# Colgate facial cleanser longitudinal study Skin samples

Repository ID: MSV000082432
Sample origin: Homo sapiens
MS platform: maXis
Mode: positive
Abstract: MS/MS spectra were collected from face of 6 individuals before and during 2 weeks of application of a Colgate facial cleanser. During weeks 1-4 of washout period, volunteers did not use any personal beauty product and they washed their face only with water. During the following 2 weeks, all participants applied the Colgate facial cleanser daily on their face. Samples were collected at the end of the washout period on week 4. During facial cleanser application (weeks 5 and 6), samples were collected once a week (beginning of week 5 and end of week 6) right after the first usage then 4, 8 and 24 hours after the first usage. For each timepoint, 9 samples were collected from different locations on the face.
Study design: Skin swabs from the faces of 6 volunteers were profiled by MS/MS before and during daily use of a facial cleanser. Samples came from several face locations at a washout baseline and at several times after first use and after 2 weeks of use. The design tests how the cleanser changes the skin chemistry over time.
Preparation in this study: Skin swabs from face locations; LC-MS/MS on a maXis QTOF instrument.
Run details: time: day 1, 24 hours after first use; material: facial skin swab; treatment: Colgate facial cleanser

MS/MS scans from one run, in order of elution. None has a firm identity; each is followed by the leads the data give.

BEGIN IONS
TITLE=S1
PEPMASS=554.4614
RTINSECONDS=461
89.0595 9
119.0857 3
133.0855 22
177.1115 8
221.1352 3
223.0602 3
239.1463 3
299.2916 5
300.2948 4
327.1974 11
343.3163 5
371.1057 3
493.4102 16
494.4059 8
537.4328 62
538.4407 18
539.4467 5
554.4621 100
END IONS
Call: Tentatively CCCCCCCCCCCCCCCOCCOCCOCCOCCOCCOCCOCCO or a related isomer (C29H60O8, [M+NH4]+). Class: Organooxygen compounds. Estimated probability 0.63.
Peak formulas, by exact mass: 554.4621: C29H64NO8+ precursor; 537.4328: C29H61O8+ (NH3 lost); 494.4059: C26H56NO7+ (C3H8O lost); 493.4102: C27H57O7+ (C2H7NO lost); 299.2916: C19H39O2+; 119.0857: C9H11+
Structure candidates for C29H60O8 [M+NH4]+, most likely first: CCCCCCCCCCCCCCCOCCOCCOCCOCCOCCOCCOCCO 0.63; not listed 0.37

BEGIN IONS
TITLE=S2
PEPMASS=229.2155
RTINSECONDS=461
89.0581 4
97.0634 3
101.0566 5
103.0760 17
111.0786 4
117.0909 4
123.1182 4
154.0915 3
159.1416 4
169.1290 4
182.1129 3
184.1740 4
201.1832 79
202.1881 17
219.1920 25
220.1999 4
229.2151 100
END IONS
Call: Tentatively Ethyl dodecanoate, CCCCCCCCCCCC(=O)OCC or a related isomer (C14H28O2, [M+H]+). Class: Fatty Acyls. Estimated probability 0.56.
Peak formulas, by exact mass: 229.2151: C14H29O2+ precursor; 201.1832: C12H25O2+ (C2H4 lost); 117.0909: C6H13O2+; 103.0760: C5H11O2+; 97.0634: C6H9O+
Structure candidates for C14H28O2 [M+H]+, most likely first: Ethyl dodecanoate, CCCCCCCCCCCC(=O)OCC 0.56; not listed 0.44

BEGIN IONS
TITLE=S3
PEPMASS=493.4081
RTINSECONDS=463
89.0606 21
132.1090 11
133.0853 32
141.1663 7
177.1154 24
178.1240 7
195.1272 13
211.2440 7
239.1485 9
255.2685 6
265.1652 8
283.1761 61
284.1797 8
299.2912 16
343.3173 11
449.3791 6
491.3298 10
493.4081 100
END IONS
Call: Best ion formula, uncertain: C27H57O7+. A better scan would help confirm this. Estimated probability 0.76.
Peak formulas, by exact mass: 493.4081: C27H57O7+ precursor; 343.3173: C21H43O3+; 283.1761: C12H27O7+; 265.1652: C12H25O6+; 255.2685: C17H35O+; 239.1485: C10H23O6+
Structure candidates for C27H56O7 [M+H]+, most likely first: CCCCCCCCCCCCCCCOCCOCCOCCOCCOCCOCCO 0.13; not listed 0.87

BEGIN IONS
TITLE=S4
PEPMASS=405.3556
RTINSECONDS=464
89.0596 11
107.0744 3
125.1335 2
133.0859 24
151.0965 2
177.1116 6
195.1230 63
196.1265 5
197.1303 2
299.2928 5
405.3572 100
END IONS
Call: Tentatively 2-[2-[2-(2-pentadecoxyethoxy)ethoxy]ethoxy]ethanol, CCCCCCCCCCCCCCCOCCOCCOCCOCCO or a related isomer (C23H48O5, [M+H]+). Class: Organooxygen compounds. Estimated probability 0.65.
Peak formulas, by exact mass: 405.3572: C23H49O5+ precursor; 299.2928: C19H39O2+; 195.1230: C8H19O5+
Structure candidates for C23H48O5 [M+H]+, most likely first: 2-[2-[2-(2-pentadecoxyethoxy)ethoxy]ethoxy]ethanol, CCCCCCCCCCCCCCCOCCOCCOCCOCCO 0.65; not listed 0.35

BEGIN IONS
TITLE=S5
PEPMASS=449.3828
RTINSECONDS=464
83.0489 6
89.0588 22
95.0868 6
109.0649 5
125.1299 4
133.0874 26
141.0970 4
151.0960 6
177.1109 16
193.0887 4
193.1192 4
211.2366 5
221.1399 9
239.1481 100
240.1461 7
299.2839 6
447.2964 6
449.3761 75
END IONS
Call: Fragments with one fitting formula: 89.0588 C4H9O2+. Possible markers: 89.0588 (polyethylene glycol unit). Formula candidates: C25H53O6+ 0.37.

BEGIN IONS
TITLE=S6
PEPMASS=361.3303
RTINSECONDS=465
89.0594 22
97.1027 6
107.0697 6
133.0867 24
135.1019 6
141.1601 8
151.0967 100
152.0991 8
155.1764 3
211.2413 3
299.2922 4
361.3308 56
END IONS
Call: Tentatively 2-[2-(2-pentadecoxyethoxy)ethoxy]ethanol, CCCCCCCCCCCCCCCOCCOCCOCCO or a related isomer (C21H44O4, [M+H]+). Class: Organooxygen compounds. Estimated probability 0.67.
Peak formulas, by exact mass: 361.3308: C21H45O4+ precursor; 151.0967: C6H15O4+; 135.1019: C6H15O3+; 107.0697: C4H11O3+
Structure candidates for C21H44O4 [M+H]+, most likely first: 2-[2-(2-pentadecoxyethoxy)ethoxy]ethanol, CCCCCCCCCCCCCCCOCCOCCOCCO 0.67; not listed 0.33

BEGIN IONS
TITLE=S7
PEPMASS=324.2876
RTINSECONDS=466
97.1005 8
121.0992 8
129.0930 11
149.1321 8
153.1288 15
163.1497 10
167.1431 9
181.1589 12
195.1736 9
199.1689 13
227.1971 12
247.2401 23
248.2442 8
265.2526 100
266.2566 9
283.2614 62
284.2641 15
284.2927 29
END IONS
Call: Best ion formula, uncertain: C20H38NO2+. Estimated probability 0.64.
Peak formulas, by exact mass: 283.2614: C18H35O2+ (C2H3N lost); 265.2526: C18H33O+ (C2H5NO lost); 247.2401: C18H31+ (C2H7NO2 lost); 199.1689: C12H23O2+; 195.1736: C13H23O+; 181.1589: C12H21O+; 167.1431: C11H19O+; 149.1321: C11H17+; 97.1005: C7H13+

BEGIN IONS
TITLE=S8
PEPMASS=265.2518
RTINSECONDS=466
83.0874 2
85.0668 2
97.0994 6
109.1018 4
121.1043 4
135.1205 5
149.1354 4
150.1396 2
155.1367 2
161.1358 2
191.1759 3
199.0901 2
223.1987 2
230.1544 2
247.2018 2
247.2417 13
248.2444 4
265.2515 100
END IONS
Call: The ion is C18H33O+.

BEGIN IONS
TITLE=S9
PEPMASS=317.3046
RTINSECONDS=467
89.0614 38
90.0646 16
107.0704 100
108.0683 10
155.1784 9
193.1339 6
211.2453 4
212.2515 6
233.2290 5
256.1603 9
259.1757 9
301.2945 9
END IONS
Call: Best ion formula, uncertain: C19H41O3+. A better scan would help confirm this. Estimated probability 0.71.
Peak formulas, by exact mass: 155.1784: C11H23+; 107.0704: C4H11O3+
Structure candidates for C19H40O3 [M+H]+, most likely first: 2-methoxy-3-pentadecoxypropan-1-ol, CCCCCCCCCCCCCCCOCC(CO)OC 0.09; 2-(2-pentadecoxyethoxy)ethanol, CCCCCCCCCCCCCCCOCCOCCO 0.05; not listed 0.86

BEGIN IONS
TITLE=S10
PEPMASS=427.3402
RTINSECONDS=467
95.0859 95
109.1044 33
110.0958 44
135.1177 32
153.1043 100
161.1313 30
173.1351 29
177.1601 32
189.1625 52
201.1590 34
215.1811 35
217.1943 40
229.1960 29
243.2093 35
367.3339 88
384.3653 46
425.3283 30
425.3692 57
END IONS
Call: Best ion formula, uncertain: C23H48NaO5+. This ion alone may not settle the call.

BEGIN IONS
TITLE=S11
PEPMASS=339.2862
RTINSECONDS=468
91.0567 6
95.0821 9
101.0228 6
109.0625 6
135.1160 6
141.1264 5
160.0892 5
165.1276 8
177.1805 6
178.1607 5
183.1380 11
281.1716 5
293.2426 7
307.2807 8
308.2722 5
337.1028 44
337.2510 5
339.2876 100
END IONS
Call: Best ion formula, uncertain: C21H39O3+. A better scan would help confirm this.

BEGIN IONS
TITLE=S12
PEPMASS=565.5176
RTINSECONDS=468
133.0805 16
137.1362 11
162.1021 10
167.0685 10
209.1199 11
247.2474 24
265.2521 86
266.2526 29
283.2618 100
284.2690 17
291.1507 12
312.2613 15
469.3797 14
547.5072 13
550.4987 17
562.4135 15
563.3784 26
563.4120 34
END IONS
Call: The ion is C36H69O4+.

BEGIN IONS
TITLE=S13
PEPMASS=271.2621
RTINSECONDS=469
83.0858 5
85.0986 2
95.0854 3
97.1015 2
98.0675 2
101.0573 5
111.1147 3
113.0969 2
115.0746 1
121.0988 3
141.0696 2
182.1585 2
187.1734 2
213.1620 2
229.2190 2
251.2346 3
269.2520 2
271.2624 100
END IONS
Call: Ion C17H35O2+, likely [M+H]+ of C17H34O2; structure open.

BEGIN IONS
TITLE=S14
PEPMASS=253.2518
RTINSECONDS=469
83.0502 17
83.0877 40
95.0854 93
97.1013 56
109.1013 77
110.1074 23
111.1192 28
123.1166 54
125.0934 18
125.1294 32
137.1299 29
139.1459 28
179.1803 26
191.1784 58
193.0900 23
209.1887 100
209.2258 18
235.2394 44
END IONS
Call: Formula candidates: C17H33O+ 0.90. Under C17H33O+: peaks explained: 209.2258 C15H29+, 209.1887 C14H25O+, 191.1784 C14H23+, 179.1803 C13H23+, 123.1166 C9H15+, 109.1013 C8H13+, 97.1013 C7H13+, 95.0854 C7H11+, 83.0502 C5H7O+.

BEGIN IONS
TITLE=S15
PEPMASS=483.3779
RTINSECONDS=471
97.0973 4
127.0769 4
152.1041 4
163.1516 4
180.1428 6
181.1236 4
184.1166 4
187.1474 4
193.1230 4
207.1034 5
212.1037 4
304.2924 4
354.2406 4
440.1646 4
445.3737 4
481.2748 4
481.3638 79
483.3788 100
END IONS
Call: Best ion formula, uncertain: C30H52NaO3+. A better scan would help confirm this.
